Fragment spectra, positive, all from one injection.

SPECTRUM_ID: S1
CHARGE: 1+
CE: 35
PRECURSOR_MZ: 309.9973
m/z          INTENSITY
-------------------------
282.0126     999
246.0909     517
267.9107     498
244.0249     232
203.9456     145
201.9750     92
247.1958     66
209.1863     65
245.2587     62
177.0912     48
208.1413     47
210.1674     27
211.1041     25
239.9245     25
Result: Likely inorganic or metal-containing ion. A better scan would help confirm this. Confidence 0.78. Retention time: 100 s.

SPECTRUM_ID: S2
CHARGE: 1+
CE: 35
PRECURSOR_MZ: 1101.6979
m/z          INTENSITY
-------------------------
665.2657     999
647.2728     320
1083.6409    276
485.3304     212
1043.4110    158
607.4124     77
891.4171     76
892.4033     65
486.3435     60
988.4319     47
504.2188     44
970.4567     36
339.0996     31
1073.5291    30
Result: Tentatively Aureobasidin A, CCC(C)C1NC(=O)C2CCCN2C(=O)C(Cc2ccccc2)N(C)C(=O)C(Cc2ccccc2)NC(=O)C(C(C)C)N(C)C(=O)C(C(C)CC)OC(=O)C(C(C)(C)O)N(C)C(=O)C(CC(C)C)NC(=O)C(C(C)C)N(C)C1=O or a related isomer (C60H92N8O11, [M+H]+). A better scan would help confirm this. Confidence 0.52. Retention time: 100 s.
Ranked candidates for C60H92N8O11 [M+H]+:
  Aureobasidin A, CCC(C)C1NC(=O)C2CCCN2C(=O)C(Cc2ccccc2)N(C)C(=O)C(Cc2ccccc2)NC(=O)C(C(C)C)N(C)C(=O)C(C(C)CC)OC(=O)C(C(C)(C)O)N(C)C(=O)C(CC(C)C)NC(=O)C(C(C)C)N(C)C1=O (0.52)
  CCC(C)C1OC(=O)C(C(C)(C)O)N(C)C(=O)C(CC(C)C)NC(=O)C(C(C)C)N(C)C(=O)C(CC(C)C)NC(=O)C2CCCN2C(=O)C(Cc2ccccc2)N(C)C(=O)C(Cc2ccccc2)NC(=O)C(C(C)C)N(C)C1=O (0.09)
  CCC(C)C1NC(=O)C2CCCN2C(=O)C(Cc2ccccc2)N(C)C(=O)C(Cc2ccccc2)NC(=O)C(C(C)C)N(C)C(=O)C(C(C)CC)OC(=O)C(C(O)CC)N(C)C(=O)C(CC(C)C)NC(=O)C(C(C)C)N(C)C1=O (0.04)
  CCC(C)C1N=C(O)C2CCCN2C(=O)C(C(O)c2ccccc2)N(C)C(=O)C(Cc2ccccc2)N=C(O)C(C(C)C)N(C)C(=O)C(C(C)CC)OC(=O)C(C(C)C)N(C)C(=O)C(CC(C)C)N=C(O)C(C(C)C)N(C)C1=O (0.03)
  CCC(C)C1NC(=O)C2CCN(C2)C(=O)C(Cc2ccccc2)N(C)C(=O)C(Cc2ccccc2)NC(=O)C(C(C)C)N(C)C(=O)C(C(C)CC)OC(=O)C(C(C)(C)O)N(C)C(=O)C(CC(C)C)NC(=O)C(C(C)C)N(C)C1=O (0.03)
  not listed (0.29)

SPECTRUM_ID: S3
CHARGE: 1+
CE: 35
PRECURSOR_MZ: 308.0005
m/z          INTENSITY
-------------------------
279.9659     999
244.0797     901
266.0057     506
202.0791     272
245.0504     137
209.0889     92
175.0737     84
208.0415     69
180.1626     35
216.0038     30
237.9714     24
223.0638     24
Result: Likely inorganic or metal-containing ion. A better scan would help confirm this. Confidence 0.78. Retention time: 101 s.

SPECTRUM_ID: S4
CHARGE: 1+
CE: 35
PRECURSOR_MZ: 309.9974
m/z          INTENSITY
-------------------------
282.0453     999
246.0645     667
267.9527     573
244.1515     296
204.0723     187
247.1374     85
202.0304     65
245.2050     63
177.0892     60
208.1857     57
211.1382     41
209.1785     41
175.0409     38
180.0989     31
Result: Likely inorganic or metal-containing ion. A better scan would help confirm this. Confidence 0.78. Retention time: 101 s.

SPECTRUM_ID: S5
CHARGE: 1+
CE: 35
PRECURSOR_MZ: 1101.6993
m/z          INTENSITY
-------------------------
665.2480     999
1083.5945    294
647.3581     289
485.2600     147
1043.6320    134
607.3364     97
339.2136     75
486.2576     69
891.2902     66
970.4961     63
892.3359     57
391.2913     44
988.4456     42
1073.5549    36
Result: Tentatively Aureobasidin A, CCC(C)C1NC(=O)C2CCCN2C(=O)C(Cc2ccccc2)N(C)C(=O)C(Cc2ccccc2)NC(=O)C(C(C)C)N(C)C(=O)C(C(C)CC)OC(=O)C(C(C)(C)O)N(C)C(=O)C(CC(C)C)NC(=O)C(C(C)C)N(C)C1=O or a related isomer (C60H92N8O11, [M+H]+). Confidence 0.62. Retention time: 102 s.
Ranked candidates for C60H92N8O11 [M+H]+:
  Aureobasidin A, CCC(C)C1NC(=O)C2CCCN2C(=O)C(Cc2ccccc2)N(C)C(=O)C(Cc2ccccc2)NC(=O)C(C(C)C)N(C)C(=O)C(C(C)CC)OC(=O)C(C(C)(C)O)N(C)C(=O)C(CC(C)C)NC(=O)C(C(C)C)N(C)C1=O (0.62)
  not listed (0.38)
Peak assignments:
  m/z 665.2480 C33H37N4O11+

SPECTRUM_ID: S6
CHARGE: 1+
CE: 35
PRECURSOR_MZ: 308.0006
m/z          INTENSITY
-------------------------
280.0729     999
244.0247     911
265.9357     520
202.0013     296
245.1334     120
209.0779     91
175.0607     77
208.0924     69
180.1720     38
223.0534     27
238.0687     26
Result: Likely inorganic or metal-containing ion. A better scan would help confirm this. Confidence 0.78. Retention time: 103 s.

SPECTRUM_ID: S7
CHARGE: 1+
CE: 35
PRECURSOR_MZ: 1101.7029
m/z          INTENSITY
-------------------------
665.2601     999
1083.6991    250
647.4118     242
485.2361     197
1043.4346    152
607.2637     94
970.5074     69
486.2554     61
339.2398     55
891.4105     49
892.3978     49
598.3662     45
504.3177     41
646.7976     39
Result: Tentatively Aureobasidin A, CCC(C)C1NC(=O)C2CCCN2C(=O)C(Cc2ccccc2)N(C)C(=O)C(Cc2ccccc2)NC(=O)C(C(C)C)N(C)C(=O)C(C(C)CC)OC(=O)C(C(C)(C)O)N(C)C(=O)C(CC(C)C)NC(=O)C(C(C)C)N(C)C1=O or a related isomer (C60H92N8O11, [M+H]+). A better scan would help confirm this. Confidence 0.52. Retention time: 104 s.
Ranked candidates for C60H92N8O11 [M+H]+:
  Aureobasidin A, CCC(C)C1NC(=O)C2CCCN2C(=O)C(Cc2ccccc2)N(C)C(=O)C(Cc2ccccc2)NC(=O)C(C(C)C)N(C)C(=O)C(C(C)CC)OC(=O)C(C(C)(C)O)N(C)C(=O)C(CC(C)C)NC(=O)C(C(C)C)N(C)C1=O (0.52)
  CCC(C)C1OC(=O)C(C(C)(C)O)N(C)C(=O)C(CC(C)C)NC(=O)C(C(C)C)N(C)C(=O)C(CC(C)C)NC(=O)C2CCCN2C(=O)C(Cc2ccccc2)N(C)C(=O)C(Cc2ccccc2)NC(=O)C(C(C)C)N(C)C1=O (0.09)
  CCC(C)C1NC(=O)C2CCCN2C(=O)C(Cc2ccccc2)N(C)C(=O)C(Cc2ccccc2)NC(=O)C(C(C)C)N(C)C(=O)C(C(C)CC)OC(=O)C(C(O)CC)N(C)C(=O)C(CC(C)C)NC(=O)C(C(C)C)N(C)C1=O (0.04)
  CCC(C)C1N=C(O)C2CCCN2C(=O)C(C(O)c2ccccc2)N(C)C(=O)C(Cc2ccccc2)N=C(O)C(C(C)C)N(C)C(=O)C(C(C)CC)OC(=O)C(C(C)C)N(C)C(=O)C(CC(C)C)N=C(O)C(C(C)C)N(C)C1=O (0.03)
  CCC(C)C1NC(=O)C2CCN(C2)C(=O)C(Cc2ccccc2)N(C)C(=O)C(Cc2ccccc2)NC(=O)C(C(C)C)N(C)C(=O)C(C(C)CC)OC(=O)C(C(C)(C)O)N(C)C(=O)C(CC(C)C)NC(=O)C(C(C)C)N(C)C1=O (0.03)
  not listed (0.29)
Peak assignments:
  m/z 665.2601 C32H37N6O10+

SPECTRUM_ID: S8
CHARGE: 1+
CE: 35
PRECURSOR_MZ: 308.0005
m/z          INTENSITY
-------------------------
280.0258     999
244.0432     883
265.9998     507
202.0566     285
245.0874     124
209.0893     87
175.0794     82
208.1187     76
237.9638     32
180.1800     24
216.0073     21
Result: Likely inorganic or metal-containing ion. A better scan would help confirm this. Confidence 0.78. Retention time: 105 s.

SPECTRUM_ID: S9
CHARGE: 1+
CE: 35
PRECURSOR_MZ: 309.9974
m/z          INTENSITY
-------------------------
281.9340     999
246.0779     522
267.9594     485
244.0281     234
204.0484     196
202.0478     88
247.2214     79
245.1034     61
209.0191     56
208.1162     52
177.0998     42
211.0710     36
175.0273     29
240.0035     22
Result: Likely inorganic or metal-containing ion. A better scan would help confirm this. Confidence 0.78. Retention time: 105 s.

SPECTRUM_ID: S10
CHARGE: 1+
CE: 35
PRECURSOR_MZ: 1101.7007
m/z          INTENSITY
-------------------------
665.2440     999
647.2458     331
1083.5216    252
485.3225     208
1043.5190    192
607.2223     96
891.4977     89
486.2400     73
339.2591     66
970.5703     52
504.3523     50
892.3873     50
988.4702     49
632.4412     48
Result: Tentatively Aureobasidin A, CCC(C)C1NC(=O)C2CCCN2C(=O)C(Cc2ccccc2)N(C)C(=O)C(Cc2ccccc2)NC(=O)C(C(C)C)N(C)C(=O)C(C(C)CC)OC(=O)C(C(C)(C)O)N(C)C(=O)C(CC(C)C)NC(=O)C(C(C)C)N(C)C1=O or a related isomer (C60H92N8O11, [M+H]+). A better scan would help confirm this. Confidence 0.52. Retention time: 107 s.
Ranked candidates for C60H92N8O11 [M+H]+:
  Aureobasidin A, CCC(C)C1NC(=O)C2CCCN2C(=O)C(Cc2ccccc2)N(C)C(=O)C(Cc2ccccc2)NC(=O)C(C(C)C)N(C)C(=O)C(C(C)CC)OC(=O)C(C(C)(C)O)N(C)C(=O)C(CC(C)C)NC(=O)C(C(C)C)N(C)C1=O (0.52)
  CCC(C)C1OC(=O)C(C(C)(C)O)N(C)C(=O)C(CC(C)C)NC(=O)C(C(C)C)N(C)C(=O)C(CC(C)C)NC(=O)C2CCCN2C(=O)C(Cc2ccccc2)N(C)C(=O)C(Cc2ccccc2)NC(=O)C(C(C)C)N(C)C1=O (0.09)
  CCC(C)C1NC(=O)C2CCCN2C(=O)C(Cc2ccccc2)N(C)C(=O)C(Cc2ccccc2)NC(=O)C(C(C)C)N(C)C(=O)C(C(C)CC)OC(=O)C(C(O)CC)N(C)C(=O)C(CC(C)C)NC(=O)C(C(C)C)N(C)C1=O (0.04)
  CCC(C)C1N=C(O)C2CCCN2C(=O)C(C(O)c2ccccc2)N(C)C(=O)C(Cc2ccccc2)N=C(O)C(C(C)C)N(C)C(=O)C(C(C)CC)OC(=O)C(C(C)C)N(C)C(=O)C(CC(C)C)N=C(O)C(C(C)C)N(C)C1=O (0.03)
  CCC(C)C1NC(=O)C2CCN(C2)C(=O)C(Cc2ccccc2)N(C)C(=O)C(Cc2ccccc2)NC(=O)C(C(C)C)N(C)C(=O)C(C(C)CC)OC(=O)C(C(C)(C)O)N(C)C(=O)C(CC(C)C)NC(=O)C(C(C)C)N(C)C1=O (0.03)
  not listed (0.29)
Peak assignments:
  m/z 891.4977 C46H67N8O10+
  m/z 665.2440 C33H37N4O11+

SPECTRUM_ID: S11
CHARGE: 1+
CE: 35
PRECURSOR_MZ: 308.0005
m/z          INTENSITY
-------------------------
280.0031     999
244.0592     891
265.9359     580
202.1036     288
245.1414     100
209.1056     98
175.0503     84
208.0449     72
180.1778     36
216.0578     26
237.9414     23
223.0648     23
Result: Likely inorganic or metal-containing ion. A better scan would help confirm this. Confidence 0.78. Retention time: 108 s.

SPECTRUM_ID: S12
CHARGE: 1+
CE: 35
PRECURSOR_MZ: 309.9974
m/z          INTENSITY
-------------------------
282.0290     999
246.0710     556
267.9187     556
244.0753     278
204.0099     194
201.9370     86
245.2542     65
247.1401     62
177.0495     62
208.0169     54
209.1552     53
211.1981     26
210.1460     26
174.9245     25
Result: Likely inorganic or metal-containing ion. A better scan would help confirm this. Confidence 0.78. Retention time: 108 s.

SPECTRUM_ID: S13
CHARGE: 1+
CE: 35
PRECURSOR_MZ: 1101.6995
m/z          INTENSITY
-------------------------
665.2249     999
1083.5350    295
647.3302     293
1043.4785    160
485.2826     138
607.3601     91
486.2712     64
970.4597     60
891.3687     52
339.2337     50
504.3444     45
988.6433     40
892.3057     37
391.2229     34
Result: Tentatively Aureobasidin A, CCC(C)C1NC(=O)C2CCCN2C(=O)C(Cc2ccccc2)N(C)C(=O)C(Cc2ccccc2)NC(=O)C(C(C)C)N(C)C(=O)C(C(C)CC)OC(=O)C(C(C)(C)O)N(C)C(=O)C(CC(C)C)NC(=O)C(C(C)C)N(C)C1=O or a related isomer (C60H92N8O11, [M+H]+). A better scan would help confirm this. Confidence 0.52. Retention time: 108 s.
Ranked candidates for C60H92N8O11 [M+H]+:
  Aureobasidin A, CCC(C)C1NC(=O)C2CCCN2C(=O)C(Cc2ccccc2)N(C)C(=O)C(Cc2ccccc2)NC(=O)C(C(C)C)N(C)C(=O)C(C(C)CC)OC(=O)C(C(C)(C)O)N(C)C(=O)C(CC(C)C)NC(=O)C(C(C)C)N(C)C1=O (0.52)
  CCC(C)C1OC(=O)C(C(C)(C)O)N(C)C(=O)C(CC(C)C)NC(=O)C(C(C)C)N(C)C(=O)C(CC(C)C)NC(=O)C2CCCN2C(=O)C(Cc2ccccc2)N(C)C(=O)C(Cc2ccccc2)NC(=O)C(C(C)C)N(C)C1=O (0.03)
  not listed (0.45)

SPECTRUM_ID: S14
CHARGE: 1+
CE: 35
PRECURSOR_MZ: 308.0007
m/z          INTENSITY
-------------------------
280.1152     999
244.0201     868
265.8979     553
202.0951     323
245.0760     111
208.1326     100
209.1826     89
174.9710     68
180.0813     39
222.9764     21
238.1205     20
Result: Likely inorganic or metal-containing ion. A better scan would help confirm this. Confidence 0.78. Retention time: 109 s.

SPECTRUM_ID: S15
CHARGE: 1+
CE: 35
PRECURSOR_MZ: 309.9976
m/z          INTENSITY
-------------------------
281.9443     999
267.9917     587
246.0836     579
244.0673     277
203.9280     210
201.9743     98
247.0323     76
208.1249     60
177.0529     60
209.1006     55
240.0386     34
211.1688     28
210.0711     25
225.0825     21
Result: Likely inorganic or metal-containing ion. A better scan would help confirm this. Confidence 0.78. Retention time: 110 s.

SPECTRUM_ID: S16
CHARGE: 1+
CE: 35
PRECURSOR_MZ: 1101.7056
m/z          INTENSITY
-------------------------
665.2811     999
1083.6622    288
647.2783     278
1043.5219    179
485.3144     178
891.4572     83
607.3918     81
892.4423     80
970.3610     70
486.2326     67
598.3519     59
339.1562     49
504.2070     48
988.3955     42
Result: Tentatively Aureobasidin A, CCC(C)C1NC(=O)C2CCCN2C(=O)C(Cc2ccccc2)N(C)C(=O)C(Cc2ccccc2)NC(=O)C(C(C)C)N(C)C(=O)C(C(C)CC)OC(=O)C(C(C)(C)O)N(C)C(=O)C(CC(C)C)NC(=O)C(C(C)C)N(C)C1=O or a related isomer (C60H92N8O11, [M+H]+). A better scan would help confirm this. Confidence 0.52. Retention time: 110 s.
Ranked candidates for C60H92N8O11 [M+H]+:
  Aureobasidin A, CCC(C)C1NC(=O)C2CCCN2C(=O)C(Cc2ccccc2)N(C)C(=O)C(Cc2ccccc2)NC(=O)C(C(C)C)N(C)C(=O)C(C(C)CC)OC(=O)C(C(C)(C)O)N(C)C(=O)C(CC(C)C)NC(=O)C(C(C)C)N(C)C1=O (0.52)
  CCC(C)C1OC(=O)C(C(C)(C)O)N(C)C(=O)C(CC(C)C)NC(=O)C(C(C)C)N(C)C(=O)C(CC(C)C)NC(=O)C2CCCN2C(=O)C(Cc2ccccc2)N(C)C(=O)C(Cc2ccccc2)NC(=O)C(C(C)C)N(C)C1=O (0.09)
  CCC(C)C1NC(=O)C2CCCN2C(=O)C(Cc2ccccc2)N(C)C(=O)C(Cc2ccccc2)NC(=O)C(C(C)C)N(C)C(=O)C(C(C)CC)OC(=O)C(C(O)CC)N(C)C(=O)C(CC(C)C)NC(=O)C(C(C)C)N(C)C1=O (0.04)
  CCC(C)C1N=C(O)C2CCCN2C(=O)C(C(O)c2ccccc2)N(C)C(=O)C(Cc2ccccc2)N=C(O)C(C(C)C)N(C)C(=O)C(C(C)CC)OC(=O)C(C(C)C)N(C)C(=O)C(CC(C)C)N=C(O)C(C(C)C)N(C)C1=O (0.04)
  not listed (0.31)
Peak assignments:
  m/z 891.4572 C45H63N8O11+
  m/z 665.2811 C34H41N4O10+

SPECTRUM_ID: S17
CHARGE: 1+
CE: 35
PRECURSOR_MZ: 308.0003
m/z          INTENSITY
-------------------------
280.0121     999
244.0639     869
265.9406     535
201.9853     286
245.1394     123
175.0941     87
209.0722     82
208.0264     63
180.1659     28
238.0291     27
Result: Likely inorganic or metal-containing ion. A better scan would help confirm this. Confidence 0.78. Retention time: 111 s.

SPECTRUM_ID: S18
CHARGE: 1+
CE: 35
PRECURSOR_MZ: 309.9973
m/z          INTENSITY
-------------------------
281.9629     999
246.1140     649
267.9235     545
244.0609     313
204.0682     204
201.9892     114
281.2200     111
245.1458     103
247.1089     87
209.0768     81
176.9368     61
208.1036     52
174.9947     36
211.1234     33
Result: Likely inorganic or metal-containing ion. A better scan would help confirm this. Confidence 0.78. Retention time: 111 s.

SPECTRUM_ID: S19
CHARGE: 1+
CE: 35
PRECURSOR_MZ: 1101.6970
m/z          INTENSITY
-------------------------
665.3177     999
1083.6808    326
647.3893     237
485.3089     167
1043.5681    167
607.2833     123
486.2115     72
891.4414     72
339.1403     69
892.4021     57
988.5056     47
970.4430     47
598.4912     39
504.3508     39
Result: Tentatively Aureobasidin A, CCC(C)C1NC(=O)C2CCCN2C(=O)C(Cc2ccccc2)N(C)C(=O)C(Cc2ccccc2)NC(=O)C(C(C)C)N(C)C(=O)C(C(C)CC)OC(=O)C(C(C)(C)O)N(C)C(=O)C(CC(C)C)NC(=O)C(C(C)C)N(C)C1=O or a related isomer (C60H92N8O11, [M+H]+). A better scan would help confirm this. Confidence 0.52. Retention time: 112 s.
Ranked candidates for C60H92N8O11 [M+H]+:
  Aureobasidin A, CCC(C)C1NC(=O)C2CCCN2C(=O)C(Cc2ccccc2)N(C)C(=O)C(Cc2ccccc2)NC(=O)C(C(C)C)N(C)C(=O)C(C(C)CC)OC(=O)C(C(C)(C)O)N(C)C(=O)C(CC(C)C)NC(=O)C(C(C)C)N(C)C1=O (0.52)
  CCC(C)C1OC(=O)C(C(C)(C)O)N(C)C(=O)C(CC(C)C)NC(=O)C(C(C)C)N(C)C(=O)C(CC(C)C)NC(=O)C2CCCN2C(=O)C(Cc2ccccc2)N(C)C(=O)C(Cc2ccccc2)NC(=O)C(C(C)C)N(C)C1=O (0.09)
  CCC(C)C1NC(=O)C2CCCN2C(=O)C(Cc2ccccc2)N(C)C(=O)C(Cc2ccccc2)NC(=O)C(C(C)C)N(C)C(=O)C(C(C)CC)OC(=O)C(C(O)CC)N(C)C(=O)C(CC(C)C)NC(=O)C(C(C)C)N(C)C1=O (0.04)
  CCC(C)C1N=C(O)C2CCCN2C(=O)C(C(O)c2ccccc2)N(C)C(=O)C(Cc2ccccc2)N=C(O)C(C(C)C)N(C)C(=O)C(C(C)CC)OC(=O)C(C(C)C)N(C)C(=O)C(CC(C)C)N=C(O)C(C(C)C)N(C)C1=O (0.04)
  not listed (0.31)
Peak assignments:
  m/z 1083.6808 C60H91N8O10+ (H2O lost)

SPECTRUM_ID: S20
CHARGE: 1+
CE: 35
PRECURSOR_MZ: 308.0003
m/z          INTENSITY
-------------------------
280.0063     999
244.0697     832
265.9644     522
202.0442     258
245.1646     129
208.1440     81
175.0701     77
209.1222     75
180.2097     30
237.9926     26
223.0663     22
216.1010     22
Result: Likely inorganic or metal-containing ion. A better scan would help confirm this. Confidence 0.78. Retention time: 113 s.

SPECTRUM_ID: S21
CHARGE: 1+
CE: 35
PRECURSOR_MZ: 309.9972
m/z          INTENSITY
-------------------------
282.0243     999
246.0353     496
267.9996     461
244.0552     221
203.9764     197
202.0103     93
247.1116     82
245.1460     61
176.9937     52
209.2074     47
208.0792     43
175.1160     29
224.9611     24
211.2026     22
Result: Likely inorganic or metal-containing ion. A better scan would help confirm this. Confidence 0.78. Retention time: 113 s.

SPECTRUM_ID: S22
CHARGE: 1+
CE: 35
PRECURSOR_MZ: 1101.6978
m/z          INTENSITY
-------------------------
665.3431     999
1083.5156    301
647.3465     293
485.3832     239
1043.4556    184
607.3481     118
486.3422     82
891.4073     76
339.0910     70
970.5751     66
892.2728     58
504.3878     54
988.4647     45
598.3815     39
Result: Tentatively Aureobasidin A, CCC(C)C1NC(=O)C2CCCN2C(=O)C(Cc2ccccc2)N(C)C(=O)C(Cc2ccccc2)NC(=O)C(C(C)C)N(C)C(=O)C(C(C)CC)OC(=O)C(C(C)(C)O)N(C)C(=O)C(CC(C)C)NC(=O)C(C(C)C)N(C)C1=O or a related isomer (C60H92N8O11, [M+H]+). A better scan would help confirm this. Confidence 0.52. Retention time: 114 s.
Ranked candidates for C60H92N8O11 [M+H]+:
  Aureobasidin A, CCC(C)C1NC(=O)C2CCCN2C(=O)C(Cc2ccccc2)N(C)C(=O)C(Cc2ccccc2)NC(=O)C(C(C)C)N(C)C(=O)C(C(C)CC)OC(=O)C(C(C)(C)O)N(C)C(=O)C(CC(C)C)NC(=O)C(C(C)C)N(C)C1=O (0.52)
  CCC(C)C1OC(=O)C(C(C)(C)O)N(C)C(=O)C(CC(C)C)NC(=O)C(C(C)C)N(C)C(=O)C(CC(C)C)NC(=O)C2CCCN2C(=O)C(Cc2ccccc2)N(C)C(=O)C(Cc2ccccc2)NC(=O)C(C(C)C)N(C)C1=O (0.09)
  CCC(C)C1NC(=O)C2CCCN2C(=O)C(Cc2ccccc2)N(C)C(=O)C(Cc2ccccc2)NC(=O)C(C(C)C)N(C)C(=O)C(C(C)CC)OC(=O)C(C(O)CC)N(C)C(=O)C(CC(C)C)NC(=O)C(C(C)C)N(C)C1=O (0.04)
  CCC(C)C1N=C(O)C2CCCN2C(=O)C(C(O)c2ccccc2)N(C)C(=O)C(Cc2ccccc2)N=C(O)C(C(C)C)N(C)C(=O)C(C(C)CC)OC(=O)C(C(C)C)N(C)C(=O)C(CC(C)C)N=C(O)C(C(C)C)N(C)C1=O (0.04)
  not listed (0.31)

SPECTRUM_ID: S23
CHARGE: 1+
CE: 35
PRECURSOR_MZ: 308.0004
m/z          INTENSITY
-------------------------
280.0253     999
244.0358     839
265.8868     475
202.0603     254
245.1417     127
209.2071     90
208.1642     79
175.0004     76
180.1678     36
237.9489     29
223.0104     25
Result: Likely inorganic or metal-containing ion. A better scan would help confirm this. Confidence 0.78. Retention time: 115 s.

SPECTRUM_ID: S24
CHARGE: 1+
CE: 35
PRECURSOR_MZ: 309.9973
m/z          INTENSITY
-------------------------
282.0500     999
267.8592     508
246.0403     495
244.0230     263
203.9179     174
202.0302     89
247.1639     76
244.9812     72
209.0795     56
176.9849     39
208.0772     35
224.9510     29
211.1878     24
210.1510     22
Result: Likely inorganic or metal-containing ion. A better scan would help confirm this. Confidence 0.78. Retention time: 115 s.

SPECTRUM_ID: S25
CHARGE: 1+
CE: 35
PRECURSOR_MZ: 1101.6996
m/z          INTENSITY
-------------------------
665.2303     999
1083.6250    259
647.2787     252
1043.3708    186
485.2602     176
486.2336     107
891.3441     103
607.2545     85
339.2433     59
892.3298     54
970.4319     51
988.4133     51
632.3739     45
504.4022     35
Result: Tentatively Aureobasidin A, CCC(C)C1NC(=O)C2CCCN2C(=O)C(Cc2ccccc2)N(C)C(=O)C(Cc2ccccc2)NC(=O)C(C(C)C)N(C)C(=O)C(C(C)CC)OC(=O)C(C(C)(C)O)N(C)C(=O)C(CC(C)C)NC(=O)C(C(C)C)N(C)C1=O or a related isomer (C60H92N8O11, [M+H]+). A better scan would help confirm this. Confidence 0.52. Retention time: 115 s.
Ranked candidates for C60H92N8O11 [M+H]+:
  Aureobasidin A, CCC(C)C1NC(=O)C2CCCN2C(=O)C(Cc2ccccc2)N(C)C(=O)C(Cc2ccccc2)NC(=O)C(C(C)C)N(C)C(=O)C(C(C)CC)OC(=O)C(C(C)(C)O)N(C)C(=O)C(CC(C)C)NC(=O)C(C(C)C)N(C)C1=O (0.52)
  CCC(C)C1OC(=O)C(C(C)(C)O)N(C)C(=O)C(CC(C)C)NC(=O)C(C(C)C)N(C)C(=O)C(CC(C)C)NC(=O)C2CCCN2C(=O)C(Cc2ccccc2)N(C)C(=O)C(Cc2ccccc2)NC(=O)C(C(C)C)N(C)C1=O (0.09)
  CCC(C)C1NC(=O)C2CCCN2C(=O)C(Cc2ccccc2)N(C)C(=O)C(Cc2ccccc2)NC(=O)C(C(C)C)N(C)C(=O)C(C(C)CC)OC(=O)C(C(O)CC)N(C)C(=O)C(CC(C)C)NC(=O)C(C(C)C)N(C)C1=O (0.05)
  CCC(C)C1N=C(O)C2CCCN2C(=O)C(C(O)c2ccccc2)N(C)C(=O)C(Cc2ccccc2)N=C(O)C(C(C)C)N(C)C(=O)C(C(C)CC)OC(=O)C(C(C)C)N(C)C(=O)C(CC(C)C)N=C(O)C(C(C)C)N(C)C1=O (0.04)
  not listed (0.30)
Peak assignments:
  m/z 665.2303 C30H33N8O10+

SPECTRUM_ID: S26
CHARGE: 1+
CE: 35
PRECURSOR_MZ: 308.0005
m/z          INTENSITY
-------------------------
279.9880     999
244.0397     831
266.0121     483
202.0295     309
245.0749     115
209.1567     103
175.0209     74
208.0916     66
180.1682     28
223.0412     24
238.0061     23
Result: Likely inorganic or metal-containing ion. A better scan would help confirm this. Confidence 0.78. Retention time: 116 s.

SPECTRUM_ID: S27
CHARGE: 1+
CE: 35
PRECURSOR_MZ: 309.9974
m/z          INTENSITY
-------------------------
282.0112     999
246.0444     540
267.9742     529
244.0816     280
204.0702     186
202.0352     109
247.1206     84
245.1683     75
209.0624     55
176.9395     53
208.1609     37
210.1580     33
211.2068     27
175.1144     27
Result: Likely inorganic or metal-containing ion. A better scan would help confirm this. Confidence 0.78. Retention time: 116 s.

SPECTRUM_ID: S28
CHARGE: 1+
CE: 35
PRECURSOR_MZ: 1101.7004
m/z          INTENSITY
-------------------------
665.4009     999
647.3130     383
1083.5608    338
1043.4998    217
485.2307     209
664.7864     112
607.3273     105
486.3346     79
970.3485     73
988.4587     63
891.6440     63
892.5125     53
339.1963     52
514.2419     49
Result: Tentatively Aureobasidin A, CCC(C)C1NC(=O)C2CCCN2C(=O)C(Cc2ccccc2)N(C)C(=O)C(Cc2ccccc2)NC(=O)C(C(C)C)N(C)C(=O)C(C(C)CC)OC(=O)C(C(C)(C)O)N(C)C(=O)C(CC(C)C)NC(=O)C(C(C)C)N(C)C1=O or a related isomer (C60H92N8O11, [M+H]+). Confidence 0.56. Retention time: 117 s.
Ranked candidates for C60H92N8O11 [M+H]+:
  Aureobasidin A, CCC(C)C1NC(=O)C2CCCN2C(=O)C(Cc2ccccc2)N(C)C(=O)C(Cc2ccccc2)NC(=O)C(C(C)C)N(C)C(=O)C(C(C)CC)OC(=O)C(C(C)(C)O)N(C)C(=O)C(CC(C)C)NC(=O)C(C(C)C)N(C)C1=O (0.56)
  CCC(C)C1OC(=O)C(C(C)(C)O)N(C)C(=O)C(CC(C)C)NC(=O)C(C(C)C)N(C)C(=O)C(CC(C)C)NC(=O)C2CCCN2C(=O)C(Cc2ccccc2)N(C)C(=O)C(Cc2ccccc2)NC(=O)C(C(C)C)N(C)C1=O (0.11)
  CCC(C)C1NC(=O)C2CCCN2C(=O)C(Cc2ccccc2)N(C)C(=O)C(Cc2ccccc2)NC(=O)C(C(C)C)N(C)C(=O)C(C(C)CC)OC(=O)C(C(O)CC)N(C)C(=O)C(CC(C)C)NC(=O)C(C(C)C)N(C)C1=O (0.05)
  CCC(C)C1N=C(O)C2CCCN2C(=O)C(C(O)c2ccccc2)N(C)C(=O)C(Cc2ccccc2)N=C(O)C(C(C)C)N(C)C(=O)C(C(C)CC)OC(=O)C(C(C)C)N(C)C(=O)C(CC(C)C)N=C(O)C(C(C)C)N(C)C1=O (0.05)
  CCC(C)C1NC(=O)C2CCCN2C(=O)C(Cc2ccccc2)N(C)C(=O)C(Cc2ccccc2)NC(=O)C(C(C)C)N(C)C(=O)C(C(C)CC)OC(=O)C(C(C)CO)N(C)C(=O)C(CC(C)C)NC(=O)C(C(C)C)N(C)C1=O (0.03)
  not listed (0.20)

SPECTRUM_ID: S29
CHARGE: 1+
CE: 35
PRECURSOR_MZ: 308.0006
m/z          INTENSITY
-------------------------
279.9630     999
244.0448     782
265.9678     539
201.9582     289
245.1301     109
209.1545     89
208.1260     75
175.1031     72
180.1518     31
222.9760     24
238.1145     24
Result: Likely inorganic or metal-containing ion. Confidence 0.80. Retention time: 118 s.

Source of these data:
Source given for the study: Brassica oleracea var. capitata
MS platform: LTQ-FT (Thermo Fisher Scientific)
Sample metadata: cultivar: YR Tenkuu; tissue: leaf; organism: Brassica oleracea var. capitata
Project: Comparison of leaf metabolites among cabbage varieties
